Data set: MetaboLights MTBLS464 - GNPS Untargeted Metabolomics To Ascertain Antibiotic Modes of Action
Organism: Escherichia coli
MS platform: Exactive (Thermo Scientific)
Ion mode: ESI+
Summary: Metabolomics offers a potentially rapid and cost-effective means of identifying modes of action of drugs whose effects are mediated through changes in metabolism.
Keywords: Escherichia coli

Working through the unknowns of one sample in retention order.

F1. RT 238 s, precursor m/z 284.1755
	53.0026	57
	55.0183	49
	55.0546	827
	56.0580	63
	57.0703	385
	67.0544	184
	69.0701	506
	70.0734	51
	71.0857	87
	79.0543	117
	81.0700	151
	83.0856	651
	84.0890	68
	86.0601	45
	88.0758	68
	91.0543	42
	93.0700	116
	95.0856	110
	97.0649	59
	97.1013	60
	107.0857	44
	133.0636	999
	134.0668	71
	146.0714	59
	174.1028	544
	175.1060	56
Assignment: [M+H]+ of C17H21N3O; best candidate, uncertain: N-(1-prop-2-enylbenzimidazol-2-yl)cyclohexanecarboxamide, C=CCn1c(NC(=O)C2CCCCC2)nc2ccccc21. Class: Benzimidazoles. (p = 0.50).
Ranked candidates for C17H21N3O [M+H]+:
  N-(1-prop-2-enylbenzimidazol-2-yl)cyclohexanecarboxamide, C=CCn1c(NC(=O)C2CCCCC2)nc2ccccc21: 0.50
  none of these: 0.50
Annotated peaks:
  53.0026 C3HO+
  55.0183 C3H3O+
  55.0546 C4H7+
  57.0703 C4H9+
  67.0544 C5H7+
  69.0701 C5H9+
  71.0857 C5H11+
  79.0543 C6H7+
  81.0700 C6H9+
  83.0856 C6H11+
  86.0601 C4H8NO+
  88.0758 C4H10NO+
  91.0543 C7H7+
  93.0700 C7H9+
  95.0856 C7H11+
  97.0649 C6H9O+
  97.1013 C7H13+
  107.0857 C8H11+
  133.0636 C7H7N3+•
  146.0714 C8H8N3+
  174.1028 C10H12N3+

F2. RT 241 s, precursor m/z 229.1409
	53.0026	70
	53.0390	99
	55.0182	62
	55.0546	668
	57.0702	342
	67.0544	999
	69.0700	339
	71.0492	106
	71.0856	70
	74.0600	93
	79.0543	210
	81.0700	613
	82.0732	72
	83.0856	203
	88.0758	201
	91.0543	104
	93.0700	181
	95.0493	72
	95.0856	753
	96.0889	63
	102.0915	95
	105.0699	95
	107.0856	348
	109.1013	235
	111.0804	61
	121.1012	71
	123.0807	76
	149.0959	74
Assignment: Tentative composition C10H22NaO4+. (p = 0.51).
Annotated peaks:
  53.0026 C3HO+
  53.0390 C4H5+
  55.0182 C3H3O+
  55.0546 C4H7+
  57.0702 C4H9+
  67.0544 C5H7+
  69.0700 C5H9+
  71.0492 C4H7O+
  71.0856 C5H11+
  79.0543 C6H7+
  81.0700 C6H9+
  83.0856 C6H11+
  91.0543 C7H7+
  93.0700 C7H9+
  95.0493 C6H7O+
  95.0856 C7H11+
  105.0699 C8H9+
  107.0856 C8H11+
  109.1013 C8H13+
  111.0804 C7H11O+
  121.1012 C9H13+
  123.0807 C8H11O+

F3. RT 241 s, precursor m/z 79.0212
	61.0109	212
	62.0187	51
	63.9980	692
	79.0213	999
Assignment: Likely Dimethyl sulfoxide, C[S+](C)[O-] or a close isomer (C2H6OS, [M+H]+). (p = 0.87).
Ranked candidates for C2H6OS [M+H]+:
  Dimethyl sulfoxide, C[S+](C)[O-]: 0.45
  none of these: 0.55
Annotated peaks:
  61.0109 C2H5S+ (loss of H2O)
  79.0213 C2H7OS+ precursor

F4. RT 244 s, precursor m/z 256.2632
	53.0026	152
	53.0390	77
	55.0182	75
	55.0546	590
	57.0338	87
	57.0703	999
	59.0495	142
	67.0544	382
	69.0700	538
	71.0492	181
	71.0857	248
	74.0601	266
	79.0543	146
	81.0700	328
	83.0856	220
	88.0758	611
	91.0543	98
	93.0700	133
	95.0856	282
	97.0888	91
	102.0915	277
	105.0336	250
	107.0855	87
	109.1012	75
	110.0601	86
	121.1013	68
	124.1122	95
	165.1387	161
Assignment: [M+H]+ of C16H33NO; a weak lead is Palmitamide, CCCCCCCCCCCCCCCC(N)=O or something close to it. (p = 0.54).
Ranked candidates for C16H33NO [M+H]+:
  Palmitamide, CCCCCCCCCCCCCCCC(N)=O: 0.54
  none of these: 0.46
Annotated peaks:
  53.0390 C4H5+
  55.0182 C3H3O+
  55.0546 C4H7+
  57.0338 C3H5O+
  57.0703 C4H9+
  59.0495 C3H7O+
  67.0544 C5H7+
  69.0700 C5H9+
  71.0492 C4H7O+
  71.0857 C5H11+
  74.0601 C3H8NO+
  79.0543 C6H7+
  81.0700 C6H9+
  83.0856 C6H11+
  88.0758 C4H10NO+
  93.0700 C7H9+
  95.0856 C7H11+
  102.0915 C5H12NO+
  107.0855 C8H11+
  109.1012 C8H13+
  121.1013 C9H13+
  124.1122 C8H14N+

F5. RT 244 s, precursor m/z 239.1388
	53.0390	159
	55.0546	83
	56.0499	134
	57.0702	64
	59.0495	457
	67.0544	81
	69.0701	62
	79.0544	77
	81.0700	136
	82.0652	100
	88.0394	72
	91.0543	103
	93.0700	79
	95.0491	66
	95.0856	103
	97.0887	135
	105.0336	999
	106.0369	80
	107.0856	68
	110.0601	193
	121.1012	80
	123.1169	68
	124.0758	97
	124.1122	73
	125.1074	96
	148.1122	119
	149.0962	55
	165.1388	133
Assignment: Tentative composition C12H19N2O3+. This spectrum alone may not be enough to confirm it. (p = 0.74).
Annotated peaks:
  53.0390 C4H5+
  55.0546 C4H7+
  56.0499 C3H6N+
  57.0702 C4H9+
  59.0495 C3H7O+
  67.0544 C5H7+
  69.0701 C5H9+
  79.0544 C6H7+
  81.0700 C6H9+
  82.0652 C5H8N+
  88.0394 C3H6NO2+
  91.0543 C7H7+
  93.0700 C7H9+
  95.0491 C6H7O+
  95.0856 C7H11+
  105.0336 C7H5O+
  107.0856 C8H11+
  110.0601 C6H8NO+
  121.1012 C9H13+
  123.1169 C9H15+
  124.0758 C7H10NO+
  124.1122 C8H14N+
  125.1074 C7H13N2+
  148.1122 C10H14N+ (loss of C2H5NO3)
  149.0962 C10H13O+ (loss of C2H6N2O2)
  165.1388 C10H17N2+ (loss of C2H2O3)

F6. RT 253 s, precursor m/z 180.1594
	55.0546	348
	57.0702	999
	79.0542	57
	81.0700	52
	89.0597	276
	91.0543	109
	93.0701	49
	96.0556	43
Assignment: Tentative composition C8H22NO3+. (p = 0.79).
Annotated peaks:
  55.0546 C4H7+
  57.0702 C4H9+
  79.0542 C6H7+
  81.0700 C6H9+ (loss of C2H13NO3)
  89.0597 C4H9O2+ (loss of C4H13NO)
  93.0701 C7H9+ (loss of CH13NO3)

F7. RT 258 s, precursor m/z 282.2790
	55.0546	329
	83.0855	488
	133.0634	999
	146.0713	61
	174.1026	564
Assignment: Tentative composition C18H36NO+.

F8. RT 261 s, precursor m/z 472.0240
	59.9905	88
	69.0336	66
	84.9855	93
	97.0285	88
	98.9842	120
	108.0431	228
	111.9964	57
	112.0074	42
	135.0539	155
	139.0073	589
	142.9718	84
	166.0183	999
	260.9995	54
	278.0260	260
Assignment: [M+H]+ of C16H15ClN5O6PS; a weak lead is 8-(4-chlorophenylthio)-cAMP, Nc1ncnc2c1nc(Sc1ccc(Cl)cc1)n2C1OC2COP(=O)(O)OC2C1O or something close to it. (p = 0.52).
Ranked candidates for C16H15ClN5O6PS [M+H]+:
  8-(4-chlorophenylthio)-cAMP, Nc1ncnc2c1nc(Sc1ccc(Cl)cc1)n2C1OC2COP(=O)(O)OC2C1O: 0.48
  none of these: 0.52
Annotated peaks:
  59.9905 CH2NS+
  69.0336 C4H5O+
  84.9855 C2HN2S+
  108.0431 C4H4N4+•
  111.9964 C3H2N3S+
  135.0539 C5H5N5+•
